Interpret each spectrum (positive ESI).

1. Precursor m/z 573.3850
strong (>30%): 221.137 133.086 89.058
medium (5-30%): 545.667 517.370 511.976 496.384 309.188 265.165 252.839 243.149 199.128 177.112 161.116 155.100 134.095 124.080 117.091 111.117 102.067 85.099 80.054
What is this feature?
By mass alone: 111.117 C8H15+, 89.058 C4H9O2+. Retention 6.5 min.

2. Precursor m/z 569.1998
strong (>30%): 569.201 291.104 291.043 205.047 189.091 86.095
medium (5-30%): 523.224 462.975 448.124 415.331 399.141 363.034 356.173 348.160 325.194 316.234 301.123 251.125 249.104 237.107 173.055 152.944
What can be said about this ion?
By mass alone: 86.095 C5H12N+. Retention 2.9 min.

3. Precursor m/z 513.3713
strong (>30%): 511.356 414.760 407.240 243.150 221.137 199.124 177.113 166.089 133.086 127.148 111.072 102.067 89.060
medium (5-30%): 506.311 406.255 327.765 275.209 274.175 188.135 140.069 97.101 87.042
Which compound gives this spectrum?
By mass alone: 127.148 C9H19+, 97.101 C7H13+, 89.060 C4H9O2+. Retention 7.3 min.

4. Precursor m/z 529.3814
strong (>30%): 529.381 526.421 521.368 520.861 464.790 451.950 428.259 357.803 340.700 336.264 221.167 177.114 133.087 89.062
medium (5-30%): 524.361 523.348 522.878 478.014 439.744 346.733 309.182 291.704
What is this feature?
No confident match or formula. Retention 6.8 min.

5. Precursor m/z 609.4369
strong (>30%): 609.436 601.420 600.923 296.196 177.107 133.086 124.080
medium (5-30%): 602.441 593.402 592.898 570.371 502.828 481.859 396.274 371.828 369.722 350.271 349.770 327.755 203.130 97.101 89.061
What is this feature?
By mass alone: 97.101 C7H13+, 89.061 C4H9O2+. Retention 7.3 min.

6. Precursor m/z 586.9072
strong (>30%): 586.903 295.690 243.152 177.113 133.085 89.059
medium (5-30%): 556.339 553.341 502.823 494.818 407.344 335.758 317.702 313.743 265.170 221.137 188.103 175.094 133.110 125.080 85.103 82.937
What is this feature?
By mass alone: 89.059 C4H9O2+. Retention 6.7 min.

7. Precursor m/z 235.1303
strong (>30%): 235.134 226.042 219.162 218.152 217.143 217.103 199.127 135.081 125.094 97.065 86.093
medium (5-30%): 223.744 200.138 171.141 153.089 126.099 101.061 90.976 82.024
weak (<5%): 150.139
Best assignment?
Ion formula C12H20NaO3+; adduct and structure open. Another ion of the same compound would help confirm this. Some main peaks are unassigned, so the spectrum may be mixed. Retention 4.4 min.

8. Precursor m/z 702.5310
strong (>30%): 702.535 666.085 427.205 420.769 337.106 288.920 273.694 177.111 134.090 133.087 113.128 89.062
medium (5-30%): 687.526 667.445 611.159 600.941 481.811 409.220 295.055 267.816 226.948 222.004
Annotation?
Best ion formula, uncertain: C35H76NO12+. A better scan would help confirm this. Some main peaks are unassigned, so the spectrum may be mixed. Retention 7.0 min.

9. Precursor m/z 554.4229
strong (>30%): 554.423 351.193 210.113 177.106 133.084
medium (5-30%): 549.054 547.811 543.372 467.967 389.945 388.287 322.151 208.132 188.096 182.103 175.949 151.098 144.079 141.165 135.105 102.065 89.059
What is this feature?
By mass alone: 141.165 C10H21+, 102.065 C3H8N3O+, 89.059 C4H9O2+. Retention 7.7 min.

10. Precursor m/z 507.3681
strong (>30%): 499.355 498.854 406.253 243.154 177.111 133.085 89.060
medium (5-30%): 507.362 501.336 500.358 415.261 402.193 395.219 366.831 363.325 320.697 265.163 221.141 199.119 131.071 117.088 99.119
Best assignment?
By mass alone: 89.060 C4H9O2+. Retention 6.8 min.

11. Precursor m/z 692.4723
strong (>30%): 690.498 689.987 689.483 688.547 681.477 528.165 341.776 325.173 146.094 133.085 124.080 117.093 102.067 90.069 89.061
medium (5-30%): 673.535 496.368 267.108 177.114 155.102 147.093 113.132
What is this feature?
By mass alone: 113.132 C8H17+, 89.061 C4H9O2+. Retention 7.8 min.

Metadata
Source: Homo sapiens
MS platform: maXis
Time: week 9
Clinical group: healthy
Method: C18 positive ESI, maXis Q-TOF
Material: skin swab, Armpit
Treatment: personal products resumed
Data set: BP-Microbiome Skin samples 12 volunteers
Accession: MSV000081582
